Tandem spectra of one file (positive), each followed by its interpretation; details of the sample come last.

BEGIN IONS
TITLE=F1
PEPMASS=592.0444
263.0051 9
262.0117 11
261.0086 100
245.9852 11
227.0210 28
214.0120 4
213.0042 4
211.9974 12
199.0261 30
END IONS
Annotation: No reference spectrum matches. Tentative formulas, best first: C20H18NO20+, score 0.08. Observed at 780 s.

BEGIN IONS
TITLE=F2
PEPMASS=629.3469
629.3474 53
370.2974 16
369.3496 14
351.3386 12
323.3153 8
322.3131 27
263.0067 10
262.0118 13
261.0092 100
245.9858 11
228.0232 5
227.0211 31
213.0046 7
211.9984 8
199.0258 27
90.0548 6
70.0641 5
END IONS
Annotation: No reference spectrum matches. No confident formula. Fragments with one fitting formula: 90.0548 C3H8NO2+, 70.0641 C4H8N+. Observed at 844 s.

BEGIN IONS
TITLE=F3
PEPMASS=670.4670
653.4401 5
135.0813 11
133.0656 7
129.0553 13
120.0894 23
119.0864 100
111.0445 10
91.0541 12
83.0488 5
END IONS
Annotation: Fragment formulas: 135.0813 C9H11O+, 129.0553 C6H9O3+, 119.0864 C9H11+, 91.0541 C7H7+. Tentative composition C40H64NO7+. Observed at 1171 s.

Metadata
Organism: Burkholderia
Instrument: impact
Time: 24 h
Strain: Burkholderia cenocepacia J2315
Medium: LB
Extract: ethyl acetate
Title: Burkholderia trimethoprim LB
Keywords: Burkholderia, Trimethoprim
